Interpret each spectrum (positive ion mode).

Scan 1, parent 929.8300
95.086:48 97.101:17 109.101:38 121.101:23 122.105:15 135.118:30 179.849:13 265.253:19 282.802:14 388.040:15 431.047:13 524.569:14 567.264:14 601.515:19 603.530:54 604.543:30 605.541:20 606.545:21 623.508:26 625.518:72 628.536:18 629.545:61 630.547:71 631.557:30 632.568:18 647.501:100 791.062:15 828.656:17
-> Tentative composition C58H109N2O6+. Another ion of the same compound would help confirm this. Elutes at 70.7 min.
Annotated peaks: m/z 95.086 C7H11+; m/z 97.101 C7H13+; m/z 109.101 C8H13+; m/z 121.101 C9H13+; m/z 265.253 C18H33O+; m/z 601.515 C34H69N2O6+; m/z 603.530 C34H71N2O6+; m/z 604.543 C39H72O4+•; m/z 605.541 C38H71NO4+•; m/z 606.545 C38H72NO4+; m/z 625.518 C36H69N2O6+; m/z 629.545 C36H73N2O6+; m/z 630.547 C40H72NO4+; m/z 631.557 C40H73NO4+•; m/z 647.501 C38H67N2O6+

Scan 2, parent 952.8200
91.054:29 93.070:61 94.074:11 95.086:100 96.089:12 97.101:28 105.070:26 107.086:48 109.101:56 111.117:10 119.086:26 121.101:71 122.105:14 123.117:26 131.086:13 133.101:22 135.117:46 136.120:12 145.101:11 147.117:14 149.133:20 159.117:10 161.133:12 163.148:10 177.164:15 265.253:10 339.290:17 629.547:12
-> Low-mass fragments fit 163.148 C12H19+, 161.133 C12H17+, 159.117 C12H15+, 149.133 C11H17+, 147.117 C11H15+, 145.101 C11H13+, 135.117 C10H15+, 133.101 C10H13+, 131.086 C10H11+, 123.117 C9H15+, 121.101 C9H13+, 119.086 C9H11+, 111.117 C8H15+, 109.101 C8H13+, 107.086 C8H11+, 105.070 C8H9+, 97.101 C7H13+, 95.086 C7H11+, 93.070 C7H9+, 91.054 C7H7+. Possible markers: 91.054 (benzyl or tropylium). No confident formula. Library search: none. Elutes at 70.7 min.

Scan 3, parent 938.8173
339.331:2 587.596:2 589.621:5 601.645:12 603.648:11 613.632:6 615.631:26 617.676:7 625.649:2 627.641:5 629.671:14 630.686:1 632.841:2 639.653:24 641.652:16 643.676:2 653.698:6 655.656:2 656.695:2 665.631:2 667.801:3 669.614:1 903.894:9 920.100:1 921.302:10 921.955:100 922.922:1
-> Tentative composition C60H108NO6+. Much of the strong signal is not assigned to this ion. Elutes at 70.8 min.

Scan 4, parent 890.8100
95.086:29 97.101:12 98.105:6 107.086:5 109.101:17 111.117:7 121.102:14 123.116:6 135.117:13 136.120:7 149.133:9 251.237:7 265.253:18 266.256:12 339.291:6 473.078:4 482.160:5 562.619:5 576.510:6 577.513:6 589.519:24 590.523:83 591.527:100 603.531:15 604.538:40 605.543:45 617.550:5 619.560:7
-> The ion is C56H106NO6+. The selected precursor is its M+2 isotope peak. Elutes at 70.8 min.

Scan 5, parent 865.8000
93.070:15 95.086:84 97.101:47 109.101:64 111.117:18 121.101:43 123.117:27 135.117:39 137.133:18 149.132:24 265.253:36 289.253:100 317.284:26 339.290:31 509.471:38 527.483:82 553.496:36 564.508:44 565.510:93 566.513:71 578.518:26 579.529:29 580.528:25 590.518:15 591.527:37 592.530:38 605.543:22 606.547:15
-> Low-mass fragments fit 149.132 C11H17+, 137.133 C10H17+, 135.117 C10H15+, 123.117 C9H15+, 121.101 C9H13+, 111.117 C8H15+, 109.101 C8H13+, 97.101 C7H13+, 95.086 C7H11+, 93.070 C7H9+. No confident formula. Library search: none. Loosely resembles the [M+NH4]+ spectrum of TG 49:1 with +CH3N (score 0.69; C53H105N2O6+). Elutes at 70.8 min.

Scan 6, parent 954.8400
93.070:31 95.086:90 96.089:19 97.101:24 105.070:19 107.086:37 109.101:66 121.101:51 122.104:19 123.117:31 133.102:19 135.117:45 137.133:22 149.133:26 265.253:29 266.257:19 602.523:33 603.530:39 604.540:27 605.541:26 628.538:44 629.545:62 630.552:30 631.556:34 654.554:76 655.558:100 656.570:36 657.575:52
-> Tentative composition C61H110NO6+. The selected precursor is its M+2 isotope peak. Elutes at 70.9 min.

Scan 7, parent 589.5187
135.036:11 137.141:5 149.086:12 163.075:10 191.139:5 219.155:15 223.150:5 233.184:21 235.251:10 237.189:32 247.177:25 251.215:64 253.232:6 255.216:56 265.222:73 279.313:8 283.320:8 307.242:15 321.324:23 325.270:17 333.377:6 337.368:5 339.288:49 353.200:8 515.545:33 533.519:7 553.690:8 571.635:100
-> The ion is C38H69O4+. This scan alone may not settle the call. Elutes at 70.9 min.

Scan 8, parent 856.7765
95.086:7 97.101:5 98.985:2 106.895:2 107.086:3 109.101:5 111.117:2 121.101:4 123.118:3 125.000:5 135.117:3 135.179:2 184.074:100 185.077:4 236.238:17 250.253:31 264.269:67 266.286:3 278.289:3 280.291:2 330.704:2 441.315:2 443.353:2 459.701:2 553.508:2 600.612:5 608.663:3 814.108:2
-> Low-mass fragments fit 109.101 C8H13+, 97.101 C7H13+, 95.086 C7H11+. No confident formula. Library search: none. Elutes at 70.9 min.

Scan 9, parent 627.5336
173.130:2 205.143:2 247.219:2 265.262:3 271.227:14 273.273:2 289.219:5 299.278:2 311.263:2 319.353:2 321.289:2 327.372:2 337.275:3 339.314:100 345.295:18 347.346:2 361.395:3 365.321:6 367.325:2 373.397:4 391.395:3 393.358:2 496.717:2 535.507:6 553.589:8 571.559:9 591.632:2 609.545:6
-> The ion is C41H71O4+. This scan alone may not settle the call. Much of the strong signal is not assigned to this ion. Elutes at 71.0 min.

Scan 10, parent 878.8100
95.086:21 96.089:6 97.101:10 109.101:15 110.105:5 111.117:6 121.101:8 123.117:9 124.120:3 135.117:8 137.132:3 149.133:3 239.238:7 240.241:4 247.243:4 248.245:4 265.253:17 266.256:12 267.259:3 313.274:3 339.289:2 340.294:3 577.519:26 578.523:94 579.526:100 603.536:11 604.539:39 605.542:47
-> Tentative composition C55H106NO6+. The selected precursor is its M+2 isotope peak. Elutes at 71.0 min.

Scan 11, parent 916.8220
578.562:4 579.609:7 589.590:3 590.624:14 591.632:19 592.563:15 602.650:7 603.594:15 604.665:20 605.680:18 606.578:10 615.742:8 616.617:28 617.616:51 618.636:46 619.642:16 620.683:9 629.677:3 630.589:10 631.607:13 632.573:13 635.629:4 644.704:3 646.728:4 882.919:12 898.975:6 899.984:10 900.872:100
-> Tentative composition C58H108NO6+. The selected precursor is its M+2 isotope peak. Elutes at 71.0 min.

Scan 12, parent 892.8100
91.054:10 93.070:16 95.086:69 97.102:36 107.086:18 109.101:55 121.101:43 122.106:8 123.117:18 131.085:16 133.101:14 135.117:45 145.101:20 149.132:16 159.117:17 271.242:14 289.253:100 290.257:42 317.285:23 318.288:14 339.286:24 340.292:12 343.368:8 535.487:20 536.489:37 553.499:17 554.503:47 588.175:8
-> Low-mass fragments fit 159.117 C12H15+, 149.132 C11H17+, 145.101 C11H13+, 135.117 C10H15+, 133.101 C10H13+, 131.085 C10H11+, 123.117 C9H15+, 121.101 C9H13+, 109.101 C8H13+, 107.086 C8H11+, 97.102 C7H13+, 95.086 C7H11+, 93.070 C7H9+, 91.054 C7H7+. No confident formula. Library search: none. Elutes at 71.0 min.

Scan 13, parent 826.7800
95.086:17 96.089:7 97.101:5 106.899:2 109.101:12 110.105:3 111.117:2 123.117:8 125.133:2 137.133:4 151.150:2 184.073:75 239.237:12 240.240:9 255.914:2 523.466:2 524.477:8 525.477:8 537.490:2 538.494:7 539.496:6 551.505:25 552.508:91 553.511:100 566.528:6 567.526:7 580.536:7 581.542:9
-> Low-mass fragments fit 123.117 C9H15+, 109.101 C8H13+, 95.086 C7H11+. No confident formula. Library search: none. Elutes at 71.0 min.

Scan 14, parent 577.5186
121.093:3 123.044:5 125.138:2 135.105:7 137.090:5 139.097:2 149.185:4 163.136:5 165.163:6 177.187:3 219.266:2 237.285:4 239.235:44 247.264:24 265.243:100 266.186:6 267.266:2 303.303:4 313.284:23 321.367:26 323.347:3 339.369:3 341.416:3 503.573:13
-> The ion is C37H69O4+. This scan alone may not settle the call. Elutes at 71.1 min.

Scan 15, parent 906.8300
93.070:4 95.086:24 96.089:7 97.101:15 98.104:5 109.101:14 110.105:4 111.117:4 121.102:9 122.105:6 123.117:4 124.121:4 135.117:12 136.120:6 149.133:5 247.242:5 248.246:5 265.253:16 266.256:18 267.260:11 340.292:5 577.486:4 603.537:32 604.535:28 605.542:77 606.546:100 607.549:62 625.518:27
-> Low-mass fragments fit 135.117 C10H15+, 121.102 C9H13+, 109.101 C8H13+, 97.101 C7H13+, 95.086 C7H11+. No confident formula. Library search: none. Elutes at 71.2 min.

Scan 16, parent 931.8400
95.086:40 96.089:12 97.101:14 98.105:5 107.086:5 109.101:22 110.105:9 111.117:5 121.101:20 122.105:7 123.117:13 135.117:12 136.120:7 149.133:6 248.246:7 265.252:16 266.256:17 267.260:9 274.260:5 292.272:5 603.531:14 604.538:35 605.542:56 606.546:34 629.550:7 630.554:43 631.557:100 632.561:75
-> Low-mass fragments fit 149.133 C11H17+, 135.117 C10H15+, 123.117 C9H15+, 121.101 C9H13+, 111.117 C8H15+, 109.101 C8H13+, 97.101 C7H13+, 95.086 C7H11+. No confident formula. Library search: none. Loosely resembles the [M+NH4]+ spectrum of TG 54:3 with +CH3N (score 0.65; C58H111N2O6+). Elutes at 71.2 min.

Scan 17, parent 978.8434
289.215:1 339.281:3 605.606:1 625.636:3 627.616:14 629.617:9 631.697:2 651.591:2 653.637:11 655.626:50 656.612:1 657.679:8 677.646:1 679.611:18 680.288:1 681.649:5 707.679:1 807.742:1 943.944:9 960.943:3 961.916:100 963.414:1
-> Tentative composition C63H112NO6+. This scan alone may not settle the call. Much of the strong signal is not assigned to this ion. Elutes at 71.3 min.

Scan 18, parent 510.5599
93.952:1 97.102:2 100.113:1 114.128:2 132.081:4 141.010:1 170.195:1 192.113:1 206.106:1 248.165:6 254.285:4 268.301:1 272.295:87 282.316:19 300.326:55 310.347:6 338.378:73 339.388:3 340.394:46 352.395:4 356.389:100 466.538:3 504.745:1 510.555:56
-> Ranked ion formulas (unconfirmed): C34H72NO+ 0.74. If right, neutral C34H71NO, [M+H]+. If C34H72NO+: peaks explained: 356.389 C23H50NO+, 352.395 C24H50N+, 340.394 C23H50N+, 338.378 C23H48N+, 310.347 C21H44N+, 300.326 C19H42NO+, 282.316 C19H40N+, 272.295 C17H38NO+. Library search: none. Elutes at 71.3 min.

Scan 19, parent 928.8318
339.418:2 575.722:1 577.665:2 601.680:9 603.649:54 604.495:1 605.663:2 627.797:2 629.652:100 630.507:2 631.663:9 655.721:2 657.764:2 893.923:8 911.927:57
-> Tentative composition C59H110NO6+. Elutes at 71.3 min.

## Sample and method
Organism: Homo sapiens
Mass spectrometer: LTQ Orbitrap Velos
Material: primary human airway epithelial cells
Treatment: icMERS-CoV infection
Method: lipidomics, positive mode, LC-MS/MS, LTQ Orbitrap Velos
Time: 48 h
Extract: MPLEx chloroform/methanol, lipid phase
Title: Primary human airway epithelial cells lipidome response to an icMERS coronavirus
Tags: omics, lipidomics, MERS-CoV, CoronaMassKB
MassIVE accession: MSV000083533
